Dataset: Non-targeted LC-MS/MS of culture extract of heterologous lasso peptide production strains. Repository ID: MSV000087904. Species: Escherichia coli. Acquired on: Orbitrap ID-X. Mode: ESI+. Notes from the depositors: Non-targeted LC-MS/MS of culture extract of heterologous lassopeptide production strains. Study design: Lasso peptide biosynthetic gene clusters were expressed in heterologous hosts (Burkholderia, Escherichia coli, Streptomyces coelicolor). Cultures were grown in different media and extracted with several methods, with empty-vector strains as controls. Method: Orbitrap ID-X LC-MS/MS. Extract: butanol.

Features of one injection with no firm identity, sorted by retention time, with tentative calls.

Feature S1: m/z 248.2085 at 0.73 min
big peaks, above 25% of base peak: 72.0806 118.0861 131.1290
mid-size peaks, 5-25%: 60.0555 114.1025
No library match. Ranked ion formulas (unconfirmed): C10H26N5O2+ 0.69. If right, neutral C10H25N5O2, [M+H]+. Under C10H26N5O2+: fragments: 131.1290 C5H15N4+, 118.0861 C5H12NO2+, 114.1025 C5H12N3+, 72.0806 C4H10N+.

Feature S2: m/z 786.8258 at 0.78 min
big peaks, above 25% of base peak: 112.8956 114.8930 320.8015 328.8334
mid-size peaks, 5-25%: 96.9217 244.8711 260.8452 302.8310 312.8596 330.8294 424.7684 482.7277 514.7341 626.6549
Probably not a sample metabolite as such: salt cluster ion, C11H7O18F6Na9K+. This scan alone may not settle the call. (p = 0.89)

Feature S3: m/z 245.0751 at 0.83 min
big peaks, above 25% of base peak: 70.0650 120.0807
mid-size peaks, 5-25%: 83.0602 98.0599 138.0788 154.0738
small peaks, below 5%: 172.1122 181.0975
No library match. Ranked ion formulas (unconfirmed): C13H13N2OS+ 0.64. If right, neutral C13H12N2OS, [M+H]+. Under C13H13N2OS+: assigned ions: 120.0807 C8H10N+, 98.0599 C5H8NO+, 83.0602 C4H7N2+, 70.0650 C4H8N+.

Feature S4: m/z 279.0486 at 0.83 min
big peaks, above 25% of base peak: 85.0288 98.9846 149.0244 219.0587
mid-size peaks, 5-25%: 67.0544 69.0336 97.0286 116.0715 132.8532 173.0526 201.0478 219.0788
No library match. No formula scored well. Neutral losses: C6H12O6 to 98.9846. Low-mass fragments fit 97.0286 C5H5O2+, 85.0288 C4H5O2+, 69.0336 C4H5O+, 67.0544 C5H7+.

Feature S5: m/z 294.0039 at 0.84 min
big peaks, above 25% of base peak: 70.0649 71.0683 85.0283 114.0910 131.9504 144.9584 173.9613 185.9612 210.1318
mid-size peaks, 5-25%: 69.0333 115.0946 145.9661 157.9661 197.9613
Reads as inorganic or metal-containing ion. (p = 0.65)

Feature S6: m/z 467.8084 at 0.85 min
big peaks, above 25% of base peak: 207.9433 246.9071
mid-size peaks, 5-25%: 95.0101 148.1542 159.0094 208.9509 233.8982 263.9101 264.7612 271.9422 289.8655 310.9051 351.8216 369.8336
Reads as inorganic or metal-containing ion. (p = 0.80)

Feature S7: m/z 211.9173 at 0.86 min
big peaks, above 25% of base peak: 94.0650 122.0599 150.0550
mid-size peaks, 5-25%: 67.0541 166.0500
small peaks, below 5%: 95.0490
Probably not a sample metabolite as such: iron adduct ion, FeC3H5O5Cl+. This scan alone may not settle the call. (p = 0.81)

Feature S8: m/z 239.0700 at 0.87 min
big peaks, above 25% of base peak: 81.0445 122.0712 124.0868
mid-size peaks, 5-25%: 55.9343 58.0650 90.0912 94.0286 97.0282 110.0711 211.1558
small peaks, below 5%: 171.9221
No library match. No formula scored well. Low-mass fragments fit 124.0868 C6H10N3+, 122.0712 C6H8N3+, 110.0711 C5H8N3+, 94.0286 C5H4NO+, 90.0912 C4H12NO+, 81.0445 C4H5N2+, 58.0650 C3H8N+. Commonly read as 110.0711 (histidine immonium), though other structures fit.

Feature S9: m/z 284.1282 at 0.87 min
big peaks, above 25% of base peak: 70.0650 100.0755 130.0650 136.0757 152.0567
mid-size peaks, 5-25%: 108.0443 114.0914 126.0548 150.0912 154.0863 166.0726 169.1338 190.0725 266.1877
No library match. No formula scored well. Low-mass fragments fit 169.1338 C9H17N2O+, 150.0912 C9H12NO+, 136.0757 C8H10NO+, 130.0650 C9H8N+, 126.0548 C6H8NO2+, 114.0914 C6H12NO+, 108.0443 C6H6NO+, 100.0755 C5H10NO+, 70.0650 C4H8N+. Commonly read as 136.0757 (tyrosine immonium), 130.0650 (indole methylene), 70.0650 (proline immonium), though other structures fit.

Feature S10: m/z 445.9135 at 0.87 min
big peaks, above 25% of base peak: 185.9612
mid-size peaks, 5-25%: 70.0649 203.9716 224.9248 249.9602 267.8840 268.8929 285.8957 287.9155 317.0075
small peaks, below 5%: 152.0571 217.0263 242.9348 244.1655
Reads as inorganic or metal-containing ion. (p = 0.80)

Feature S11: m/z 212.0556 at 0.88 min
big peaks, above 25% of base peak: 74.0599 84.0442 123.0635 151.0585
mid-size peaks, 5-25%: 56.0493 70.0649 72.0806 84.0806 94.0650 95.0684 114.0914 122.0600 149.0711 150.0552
Composition C9H10NO5+; not identified further. This scan alone may not settle the call.

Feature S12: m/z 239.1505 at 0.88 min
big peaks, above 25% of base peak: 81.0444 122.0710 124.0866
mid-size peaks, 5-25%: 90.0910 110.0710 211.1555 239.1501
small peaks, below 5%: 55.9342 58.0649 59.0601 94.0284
C11H19N4O2+; most likely C11H18N4O2 as [M+H]+. No structure assigned. (p = 0.78).
Peak formulas, by exact mass: 239.1501 = C11H19N4O2+ (precursor); 211.1555 = C10H19N4O+ (CO lost); 124.0866 = C6H10N3+ (C5H9NO2 lost); 122.0710 = C6H8N3+ (C5H11NO2 lost); 110.0710 = C5H8N3+ (C6H11NO2 lost); 94.0284 = C5H4NO+ (C6H15N3O lost); 90.0910 = C4H12NO+ (C7H7N3O lost); 81.0444 = C4H5N2+ (C7H14N2O2 lost); 59.0601 = C2H7N2+ (C9H12N2O2 lost); 58.0649 = C3H8N+ (C8H11N3O2 lost)
Ranked candidates for C11H18N4O2 [M+H]+: Cc1ncc(CN(C=O)C(C)CCO)c(N)n1 (in silico): 0.07; CCC(CO)N(C=O)Cc1cnc(C)nc1N (in silico): 0.05; something else: 0.88

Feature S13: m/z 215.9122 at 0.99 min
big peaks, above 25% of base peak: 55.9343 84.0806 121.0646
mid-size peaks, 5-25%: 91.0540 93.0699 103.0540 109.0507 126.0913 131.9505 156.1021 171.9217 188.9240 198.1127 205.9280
Reads as inorganic or metal-containing ion. (p = 0.80)

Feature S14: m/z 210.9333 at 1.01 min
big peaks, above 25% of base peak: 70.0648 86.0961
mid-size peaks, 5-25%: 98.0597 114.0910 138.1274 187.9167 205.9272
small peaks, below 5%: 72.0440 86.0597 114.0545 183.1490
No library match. No formula scored well.

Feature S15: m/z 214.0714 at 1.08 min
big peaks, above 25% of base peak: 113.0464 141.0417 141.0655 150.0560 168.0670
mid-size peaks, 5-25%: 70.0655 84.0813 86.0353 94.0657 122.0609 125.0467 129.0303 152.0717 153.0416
C9H12NO5+; most likely C9H11NO5 as [M+H]+. No structure assigned. (p = 0.77).
Peak formulas, by exact mass: 141.0417 = C6H7NO3+•; 125.0467 = C6H7NO2+•; 122.0609 = C7H8NO+ (C2H4O4 lost); 94.0657 = C6H8N+ (C3H4O5 lost); 84.0813 = C5H10N+ (C4H2O5 lost); 70.0655 = C4H8N+ (C5H4O5 lost)
